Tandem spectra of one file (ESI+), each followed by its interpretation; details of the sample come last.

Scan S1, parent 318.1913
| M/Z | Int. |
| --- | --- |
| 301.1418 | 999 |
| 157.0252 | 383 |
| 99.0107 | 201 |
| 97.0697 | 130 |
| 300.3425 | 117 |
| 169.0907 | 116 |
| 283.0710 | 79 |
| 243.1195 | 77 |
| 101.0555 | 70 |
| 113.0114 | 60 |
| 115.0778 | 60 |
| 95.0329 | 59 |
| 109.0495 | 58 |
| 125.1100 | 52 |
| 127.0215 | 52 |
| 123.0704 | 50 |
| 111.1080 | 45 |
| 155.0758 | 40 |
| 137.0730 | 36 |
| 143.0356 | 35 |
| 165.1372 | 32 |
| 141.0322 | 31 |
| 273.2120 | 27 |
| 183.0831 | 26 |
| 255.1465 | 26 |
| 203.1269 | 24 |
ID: The ion is C15H28NO6+. A better scan would help confirm this. Much of the strong signal is not assigned to this ion. Retention 0.0 min.

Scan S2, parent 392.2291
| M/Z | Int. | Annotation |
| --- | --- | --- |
| 99.0441 | 999 | C5H7O2+ |
| 113.0600 | 693 | C6H9O2+ |
| 97.0646 | 614 | C6H9O+ |
| 115.0756 | 411 | C6H11O2+ |
| 101.0598 | 401 | C5H9O2+ |
| 157.0860 | 293 | C8H13O3+ |
| 109.0647 | 240 | C7H9O+ |
| 149.0236 | 227 | C8H5O3+ |
| 123.0807 | 197 | C8H11O+ |
| 131.0706 | 195 | C6H11O3+ |
| 111.0802 | 187 | C7H11O+ |
| 127.0757 | 186 | C7H11O2+ |
| 169.0867 | 167 | C9H13O3+ |
| 141.0914 | 162 | C8H13O2+ |
| 150.0274 | 160 |  |
| 273.9689 | 137 |  |
| 95.0487 | 134 | C6H7O+ |
| 111.0442 | 129 | C6H7O2+ |
| 147.9678 | 106 |  |
| 253.1031 | 105 |  |
| 116.1195 | 96 |  |
| 319.3570 | 93 |  |
ID: Tentative composition C18H34NO8+. Confidence 0.64. Retention 0.1 min.

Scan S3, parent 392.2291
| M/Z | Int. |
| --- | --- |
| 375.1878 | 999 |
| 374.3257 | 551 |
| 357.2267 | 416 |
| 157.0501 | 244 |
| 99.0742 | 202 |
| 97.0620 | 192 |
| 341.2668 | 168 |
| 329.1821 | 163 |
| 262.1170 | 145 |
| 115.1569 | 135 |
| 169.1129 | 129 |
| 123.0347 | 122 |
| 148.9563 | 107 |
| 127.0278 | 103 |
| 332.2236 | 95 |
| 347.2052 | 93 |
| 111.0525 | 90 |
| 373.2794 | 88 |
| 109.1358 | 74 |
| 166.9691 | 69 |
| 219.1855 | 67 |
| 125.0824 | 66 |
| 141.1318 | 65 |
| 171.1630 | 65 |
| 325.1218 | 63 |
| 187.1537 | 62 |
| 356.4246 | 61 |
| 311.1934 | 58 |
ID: Small ions: 157.0501 C7H9O4+, 125.0824 C5H9N4+. No formula scored well. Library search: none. Retention 0.1 min.

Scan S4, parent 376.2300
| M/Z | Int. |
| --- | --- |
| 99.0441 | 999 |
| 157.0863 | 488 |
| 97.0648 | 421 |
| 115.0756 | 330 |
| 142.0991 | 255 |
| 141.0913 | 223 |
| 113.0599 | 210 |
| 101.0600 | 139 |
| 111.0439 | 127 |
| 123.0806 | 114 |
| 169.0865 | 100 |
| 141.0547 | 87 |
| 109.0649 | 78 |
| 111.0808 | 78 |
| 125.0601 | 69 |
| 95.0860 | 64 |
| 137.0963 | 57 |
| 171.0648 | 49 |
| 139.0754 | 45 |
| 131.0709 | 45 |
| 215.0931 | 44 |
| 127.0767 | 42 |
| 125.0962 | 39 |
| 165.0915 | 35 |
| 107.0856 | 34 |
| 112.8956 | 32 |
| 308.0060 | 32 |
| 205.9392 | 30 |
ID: Tentative formulas, best first: C16H35NNaO7+, score 0.78. The first would be C16H35NO7 as [M+Na]+. Under C16H35NNaO7+: peaks explained: 171.0648 C8H11O4+, 169.0865 C9H13O3+, 157.0863 C8H13O3+, 141.0913 C8H13O2+, 141.0547 C7H9O3+, 139.0754 C8H11O2+, 137.0963 C9H13O+, 131.0709 C6H11O3+, 125.0601 C7H9O2+, 123.0806 C8H11O+, 115.0756 C6H11O2+, 113.0599 C6H9O2+, 111.0808 C7H11O+, 111.0439 C6H7O2+, 109.0649 C7H9O+, 101.0600 C5H9O2+, 99.0441 C5H7O2+, 97.0648 C6H9O+, 95.0860 C7H11+. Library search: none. Retention 0.1 min.

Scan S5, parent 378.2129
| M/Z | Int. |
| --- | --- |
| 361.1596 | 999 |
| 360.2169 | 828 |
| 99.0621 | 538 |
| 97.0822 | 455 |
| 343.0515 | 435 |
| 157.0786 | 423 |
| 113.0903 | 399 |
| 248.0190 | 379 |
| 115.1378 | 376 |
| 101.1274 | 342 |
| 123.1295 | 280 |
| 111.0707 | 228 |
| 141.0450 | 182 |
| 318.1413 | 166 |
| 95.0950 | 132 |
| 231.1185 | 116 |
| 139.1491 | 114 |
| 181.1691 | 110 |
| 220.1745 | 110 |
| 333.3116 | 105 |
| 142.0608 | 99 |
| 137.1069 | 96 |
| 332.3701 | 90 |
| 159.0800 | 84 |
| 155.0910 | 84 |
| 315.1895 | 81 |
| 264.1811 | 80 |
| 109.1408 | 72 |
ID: Small ions: 142.0608 C5H8N3O2+, 141.0450 C9H5N2+, 139.1491 C10H19+. No formula scored well. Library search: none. Retention 0.3 min.

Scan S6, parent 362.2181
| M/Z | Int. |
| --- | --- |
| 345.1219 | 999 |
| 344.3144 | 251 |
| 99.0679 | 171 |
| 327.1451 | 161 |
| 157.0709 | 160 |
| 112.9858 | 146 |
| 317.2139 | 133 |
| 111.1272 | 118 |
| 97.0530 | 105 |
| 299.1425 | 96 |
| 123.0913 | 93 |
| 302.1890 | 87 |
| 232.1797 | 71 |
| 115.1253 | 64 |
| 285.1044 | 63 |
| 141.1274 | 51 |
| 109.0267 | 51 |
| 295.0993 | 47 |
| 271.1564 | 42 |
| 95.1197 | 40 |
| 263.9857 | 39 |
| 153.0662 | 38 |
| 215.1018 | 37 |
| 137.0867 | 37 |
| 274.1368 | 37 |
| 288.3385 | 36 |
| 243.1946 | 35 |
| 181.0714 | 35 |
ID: The ion is C17H32NO7+. A better scan would help confirm this. Much of the strong signal is not assigned to this ion. Retention 0.3 min.

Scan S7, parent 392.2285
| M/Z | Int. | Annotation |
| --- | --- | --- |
| 99.0442 | 999 | C5H7O2+ |
| 97.0648 | 941 | C6H9O+ |
| 113.0600 | 735 | C6H9O2+ |
| 115.0754 | 548 | C6H11O2+ |
| 101.0598 | 545 | C5H9O2+ |
| 123.0806 | 344 | C8H11O+ |
| 111.0807 | 250 | C7H11O+ |
| 125.0965 | 210 | C8H13O+ |
| 157.0872 | 210 | C8H13O3+ |
| 141.0915 | 200 | C8H13O2+ |
| 131.0695 | 191 |  |
| 109.0650 | 184 | C7H9O+ |
| 137.0963 | 178 | C9H13O+ |
| 127.0760 | 174 | C7H11O2+ |
| 149.0240 | 161 | C8H5O3+ |
| 153.0916 | 149 | C9H13O2+ |
| 125.0603 | 149 | C7H9O2+ |
| 141.0557 | 132 | C7H9O3+ |
| 163.0772 | 113 |  |
| 380.8113 | 104 |  |
| 188.9546 | 103 |  |
| 260.1912 | 102 |  |
| 211.0353 | 101 |  |
| 150.9909 | 98 |  |
| 102.9532 | 98 |  |
| 91.0227 | 97 |  |
| 100.9768 | 95 |  |
| 147.9667 | 94 |  |
ID: Tentative composition C18H34NO8+. Confidence 0.64. Retention 0.3 min.

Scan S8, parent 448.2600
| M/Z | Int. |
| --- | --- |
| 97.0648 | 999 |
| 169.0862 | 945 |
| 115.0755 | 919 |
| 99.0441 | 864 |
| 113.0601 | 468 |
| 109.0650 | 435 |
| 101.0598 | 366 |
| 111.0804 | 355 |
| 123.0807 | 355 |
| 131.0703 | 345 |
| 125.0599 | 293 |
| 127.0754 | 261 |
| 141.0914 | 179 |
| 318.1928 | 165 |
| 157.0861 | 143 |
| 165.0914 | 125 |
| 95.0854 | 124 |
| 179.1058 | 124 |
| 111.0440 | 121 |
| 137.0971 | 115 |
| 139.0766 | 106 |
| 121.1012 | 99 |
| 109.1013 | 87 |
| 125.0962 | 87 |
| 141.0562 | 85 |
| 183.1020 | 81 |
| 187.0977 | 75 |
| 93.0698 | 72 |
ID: Tentative formulas, best first: C27H34N3O3+, score 0.70; C25H39NO4P+, score 0.11. The first would be C27H33N3O3 as [M+H]+. Under C27H34N3O3+: main product ions: 183.1020 C10H15O3+, 169.0862 C9H13O3+, 165.0914 C10H13O2+, 157.0861 C8H13O3+, 141.0914 C8H13O2+, 139.0766 C8H11O2+, 137.0971 C9H13O+, 131.0703 C6H11O3+, 127.0754 C7H11O2+, 125.0962 C8H13O+, 125.0599 C7H9O2+, 123.0807 C8H11O+, 121.1012 C9H13+, 115.0755 C6H11O2+, 113.0601 C6H9O2+, 111.0804 C7H11O+, 111.0440 C6H7O2+, 109.1013 C8H13+, 109.0650 C7H9O+, 101.0598 C5H9O2+, 99.0441 C5H7O2+, 97.0648 C6H9O+, 95.0854 C7H11+, 93.0698 C7H9+. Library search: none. Retention 0.3 min.

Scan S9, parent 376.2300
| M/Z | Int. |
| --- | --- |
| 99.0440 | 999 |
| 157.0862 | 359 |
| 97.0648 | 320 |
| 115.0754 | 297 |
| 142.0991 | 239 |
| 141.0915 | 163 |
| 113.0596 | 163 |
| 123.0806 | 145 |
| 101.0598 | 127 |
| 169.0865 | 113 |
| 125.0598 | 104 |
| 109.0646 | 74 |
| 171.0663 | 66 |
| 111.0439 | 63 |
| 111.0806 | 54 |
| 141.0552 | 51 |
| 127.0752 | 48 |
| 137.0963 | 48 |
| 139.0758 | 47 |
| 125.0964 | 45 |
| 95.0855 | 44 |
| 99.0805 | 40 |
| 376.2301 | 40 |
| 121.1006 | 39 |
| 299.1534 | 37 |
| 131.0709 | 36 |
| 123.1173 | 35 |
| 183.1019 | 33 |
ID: Tentative formulas, best first: C16H35NNaO7+, score 0.78. The first would be C16H35NO7 as [M+Na]+. Under C16H35NNaO7+: assigned ions: 171.0663 C8H11O4+, 169.0865 C9H13O3+, 157.0862 C8H13O3+, 141.0915 C8H13O2+, 141.0552 C7H9O3+, 139.0758 C8H11O2+, 137.0963 C9H13O+, 127.0752 C7H11O2+, 125.0964 C8H13O+, 125.0598 C7H9O2+, 123.0806 C8H11O+, 115.0754 C6H11O2+, 113.0596 C6H9O2+, 111.0806 C7H11O+, 111.0439 C6H7O2+, 109.0646 C7H9O+, 101.0598 C5H9O2+, 99.0805 C6H11O+, 99.0440 C5H7O2+, 97.0648 C6H9O+, 95.0855 C7H11+. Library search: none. Retention 0.4 min.

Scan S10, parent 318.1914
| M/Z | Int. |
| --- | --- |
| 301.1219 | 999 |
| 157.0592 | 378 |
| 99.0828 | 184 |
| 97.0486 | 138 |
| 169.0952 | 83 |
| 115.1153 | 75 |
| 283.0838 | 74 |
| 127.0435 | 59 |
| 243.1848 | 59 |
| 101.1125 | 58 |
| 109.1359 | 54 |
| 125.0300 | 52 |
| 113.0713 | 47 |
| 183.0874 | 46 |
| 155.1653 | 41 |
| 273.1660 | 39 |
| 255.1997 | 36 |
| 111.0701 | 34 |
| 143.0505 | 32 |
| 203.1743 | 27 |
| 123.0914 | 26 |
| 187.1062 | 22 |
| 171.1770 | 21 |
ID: The ion is C15H28NO6+. A better scan would help confirm this. Much of the strong signal is not assigned to this ion. Retention 0.5 min.

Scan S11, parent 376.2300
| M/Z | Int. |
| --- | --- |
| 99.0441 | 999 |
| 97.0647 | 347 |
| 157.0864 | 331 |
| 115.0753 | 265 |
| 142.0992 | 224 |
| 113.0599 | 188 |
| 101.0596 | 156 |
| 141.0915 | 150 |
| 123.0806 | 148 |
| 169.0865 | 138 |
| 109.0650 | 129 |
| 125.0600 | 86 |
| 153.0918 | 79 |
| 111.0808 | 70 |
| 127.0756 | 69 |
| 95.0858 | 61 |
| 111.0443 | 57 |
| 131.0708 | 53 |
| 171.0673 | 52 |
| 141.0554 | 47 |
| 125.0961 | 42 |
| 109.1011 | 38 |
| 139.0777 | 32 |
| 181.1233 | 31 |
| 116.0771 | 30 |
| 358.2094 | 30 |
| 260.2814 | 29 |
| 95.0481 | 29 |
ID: Tentative formulas, best first: C16H35NNaO7+, score 0.81. The first would be C16H35NO7 as [M+Na]+. Under C16H35NNaO7+: fragment formulas: 169.0865 C9H13O3+, 157.0864 C8H13O3+, 153.0918 C9H13O2+, 141.0915 C8H13O2+, 141.0554 C7H9O3+, 131.0708 C6H11O3+, 127.0756 C7H11O2+, 125.0961 C8H13O+, 125.0600 C7H9O2+, 123.0806 C8H11O+, 115.0753 C6H11O2+, 113.0599 C6H9O2+, 111.0808 C7H11O+, 111.0443 C6H7O2+, 109.0650 C7H9O+, 101.0596 C5H9O2+, 99.0441 C5H7O2+, 97.0647 C6H9O+, 95.0858 C7H11+. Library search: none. Retention 0.5 min.

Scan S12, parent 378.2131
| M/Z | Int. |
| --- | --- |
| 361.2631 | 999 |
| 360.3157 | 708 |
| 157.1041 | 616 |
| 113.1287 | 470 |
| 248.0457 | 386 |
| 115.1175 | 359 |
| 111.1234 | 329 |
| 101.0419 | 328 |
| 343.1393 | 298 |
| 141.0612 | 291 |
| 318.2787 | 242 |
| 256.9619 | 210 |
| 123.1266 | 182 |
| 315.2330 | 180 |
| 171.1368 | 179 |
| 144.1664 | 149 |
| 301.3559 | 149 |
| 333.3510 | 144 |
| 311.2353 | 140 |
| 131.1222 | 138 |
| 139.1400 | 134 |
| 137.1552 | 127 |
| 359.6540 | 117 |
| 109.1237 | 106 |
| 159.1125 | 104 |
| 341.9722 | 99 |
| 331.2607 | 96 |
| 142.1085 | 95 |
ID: Tentative composition C17H32NO8+. A better scan would help confirm this. Much of the strong signal is not assigned to this ion. Retention 0.6 min.

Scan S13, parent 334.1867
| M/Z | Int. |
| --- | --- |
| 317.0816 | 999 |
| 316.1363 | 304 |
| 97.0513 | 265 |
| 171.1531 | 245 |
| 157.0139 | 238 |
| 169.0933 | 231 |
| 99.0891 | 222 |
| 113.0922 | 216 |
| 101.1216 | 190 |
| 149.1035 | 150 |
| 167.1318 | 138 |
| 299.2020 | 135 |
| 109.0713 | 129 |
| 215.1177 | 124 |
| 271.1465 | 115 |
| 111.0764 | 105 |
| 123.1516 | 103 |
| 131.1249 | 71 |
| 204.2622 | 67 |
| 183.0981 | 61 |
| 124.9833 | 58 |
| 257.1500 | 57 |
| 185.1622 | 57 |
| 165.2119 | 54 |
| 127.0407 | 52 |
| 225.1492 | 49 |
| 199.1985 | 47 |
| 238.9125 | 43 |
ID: Small ions: 97.0513 C3H5N4+. No formula scored well. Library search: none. Retention 0.6 min.

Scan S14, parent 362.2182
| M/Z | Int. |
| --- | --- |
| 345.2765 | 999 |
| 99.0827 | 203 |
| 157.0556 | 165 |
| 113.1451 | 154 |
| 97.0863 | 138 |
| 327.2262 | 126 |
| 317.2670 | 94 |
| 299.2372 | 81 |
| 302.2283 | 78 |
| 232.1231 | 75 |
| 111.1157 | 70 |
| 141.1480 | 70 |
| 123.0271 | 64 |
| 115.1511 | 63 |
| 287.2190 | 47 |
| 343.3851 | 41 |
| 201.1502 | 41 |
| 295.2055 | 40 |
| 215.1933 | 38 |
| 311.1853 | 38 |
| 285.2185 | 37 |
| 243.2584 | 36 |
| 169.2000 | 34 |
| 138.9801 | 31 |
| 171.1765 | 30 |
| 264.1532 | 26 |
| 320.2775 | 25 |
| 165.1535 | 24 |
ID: The ion is C17H32NO7+. A better scan would help confirm this. Much of the strong signal is not assigned to this ion. Retention 0.6 min.

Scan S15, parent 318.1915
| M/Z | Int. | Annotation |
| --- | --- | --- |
| 99.0441 | 999 | C5H7O2+ |
| 97.0648 | 444 | C6H9O+ |
| 157.0863 | 418 | C8H13O3+ |
| 115.0756 | 387 | C6H11O2+ |
| 101.0598 | 160 | C5H9O2+ |
| 318.1925 | 110 | C15H28NO6+ precursor |
| 113.0597 | 90 | C6H9O2+ |
| 125.0601 | 72 | C7H9O2+ |
| 141.0915 | 67 | C8H13O2+ |
| 95.0856 | 62 | C7H11+ |
| 169.0862 | 60 | C9H13O3+ |
| 123.0804 | 59 | C8H11O+ |
| 111.0443 | 56 | C6H7O2+ |
| 145.0504 | 49 | C6H9O4+ |
| 109.1014 | 45 | C8H13+ |
| 109.0651 | 42 | C7H9O+ |
| 127.0755 | 39 |  |
| 111.0805 | 37 |  |
| 203.0915 | 37 |  |
| 137.0962 | 36 |  |
| 142.0988 | 34 |  |
| 139.0759 | 33 |  |
| 147.0802 | 30 |  |
| 153.0922 | 28 |  |
| 183.1028 | 22 |  |
| 99.0810 | 22 |  |
| 165.0923 | 21 |  |
ID: Ion C15H28NO6+, likely [M+NH4]+ of C15H24O6; structure open. Confidence 0.87. Retention 0.6 min.
Possible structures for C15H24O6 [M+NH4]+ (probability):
  CC=COC1C(C2COC(C)(C)O2)OC2OC(C)(C)OC21 (0.11)
  other (0.89)

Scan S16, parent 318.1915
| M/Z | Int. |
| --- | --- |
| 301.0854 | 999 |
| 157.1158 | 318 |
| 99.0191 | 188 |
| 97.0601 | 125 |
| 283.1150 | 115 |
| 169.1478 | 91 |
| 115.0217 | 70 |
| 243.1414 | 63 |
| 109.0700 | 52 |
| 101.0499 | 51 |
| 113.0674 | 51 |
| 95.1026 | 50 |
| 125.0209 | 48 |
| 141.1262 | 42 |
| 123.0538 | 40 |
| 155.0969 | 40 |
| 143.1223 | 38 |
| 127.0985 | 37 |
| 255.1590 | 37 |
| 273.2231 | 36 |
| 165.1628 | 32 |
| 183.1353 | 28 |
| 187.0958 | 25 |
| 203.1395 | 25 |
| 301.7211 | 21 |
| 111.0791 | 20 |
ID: The ion is C15H28NO6+. A better scan would help confirm this. Much of the strong signal is not assigned to this ion. Retention 0.6 min.

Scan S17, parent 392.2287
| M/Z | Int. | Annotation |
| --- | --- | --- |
| 99.0442 | 999 | C5H7O2+ |
| 97.0648 | 830 | C6H9O+ |
| 113.0597 | 649 | C6H9O2+ |
| 115.0754 | 413 | C6H11O2+ |
| 101.0600 | 316 | C5H9O2+ |
| 123.0805 | 299 | C8H11O+ |
| 131.0702 | 262 | C6H11O3+ |
| 157.0860 | 211 | C8H13O3+ |
| 111.0810 | 192 | C7H11O+ |
| 141.0912 | 179 | C8H13O2+ |
| 95.0857 | 175 | C7H11+ |
| 137.0972 | 165 | C9H13O+ |
| 374.2642 | 155 |  |
| 127.0760 | 148 | C7H11O2+ |
| 149.0237 | 147 | C8H5O3+ |
| 99.0803 | 137 | C6H11O+ |
| 111.0444 | 136 | C6H7O2+ |
| 125.0600 | 118 | C7H9O2+ |
| 167.1046 | 108 |  |
| 226.7796 | 94 |  |
| 160.1122 | 82 | C11H14N+ |
| 172.0396 | 81 | C10H6NO2+ |
| 133.8442 | 78 |  |
ID: Tentative composition C18H34NO8+. Confidence 0.64. Retention 0.6 min.

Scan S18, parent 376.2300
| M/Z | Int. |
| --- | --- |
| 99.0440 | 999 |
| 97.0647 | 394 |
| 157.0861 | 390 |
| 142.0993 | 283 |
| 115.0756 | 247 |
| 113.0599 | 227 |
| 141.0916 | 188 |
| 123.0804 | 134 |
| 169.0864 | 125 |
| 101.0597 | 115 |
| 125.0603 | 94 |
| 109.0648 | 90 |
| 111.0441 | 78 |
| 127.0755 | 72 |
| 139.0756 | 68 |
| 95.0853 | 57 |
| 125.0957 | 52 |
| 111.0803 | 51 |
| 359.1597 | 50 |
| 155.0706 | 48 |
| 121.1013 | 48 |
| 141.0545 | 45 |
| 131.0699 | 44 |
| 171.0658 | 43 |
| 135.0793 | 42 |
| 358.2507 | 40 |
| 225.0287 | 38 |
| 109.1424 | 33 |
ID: Tentative formulas, best first: C16H35NNaO7+, score 0.78. The first would be C16H35NO7 as [M+Na]+. Under C16H35NNaO7+: assigned ions: 171.0658 C8H11O4+, 169.0864 C9H13O3+, 157.0861 C8H13O3+, 155.0706 C8H11O3+, 141.0916 C8H13O2+, 141.0545 C7H9O3+, 139.0756 C8H11O2+, 131.0699 C6H11O3+, 127.0755 C7H11O2+, 125.0957 C8H13O+, 125.0603 C7H9O2+, 123.0804 C8H11O+, 121.1013 C9H13+, 115.0756 C6H11O2+, 113.0599 C6H9O2+, 111.0803 C7H11O+, 111.0441 C6H7O2+, 109.0648 C7H9O+, 101.0597 C5H9O2+, 99.0440 C5H7O2+, 97.0647 C6H9O+, 95.0853 C7H11+. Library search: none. Retention 0.7 min.

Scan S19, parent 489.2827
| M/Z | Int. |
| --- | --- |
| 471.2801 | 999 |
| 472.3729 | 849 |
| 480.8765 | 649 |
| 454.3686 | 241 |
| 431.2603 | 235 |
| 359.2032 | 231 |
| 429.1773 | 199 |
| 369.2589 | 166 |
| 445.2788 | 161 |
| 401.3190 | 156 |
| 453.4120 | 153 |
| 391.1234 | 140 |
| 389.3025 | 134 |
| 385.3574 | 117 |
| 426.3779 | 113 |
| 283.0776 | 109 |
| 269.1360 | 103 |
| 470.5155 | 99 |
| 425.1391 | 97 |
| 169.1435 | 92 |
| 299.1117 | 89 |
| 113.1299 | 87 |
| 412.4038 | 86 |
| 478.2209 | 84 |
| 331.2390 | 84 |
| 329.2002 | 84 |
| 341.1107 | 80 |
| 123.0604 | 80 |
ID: Tentative composition C26H42NaO7+. Much of the strong signal is not assigned to this ion. Retention 0.7 min.

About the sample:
Organism: Homo sapiens
Instrument: LTQ Velos ETD
Method: LC-MS/MS lipidomics, positive mode
Material: blood plasma
Data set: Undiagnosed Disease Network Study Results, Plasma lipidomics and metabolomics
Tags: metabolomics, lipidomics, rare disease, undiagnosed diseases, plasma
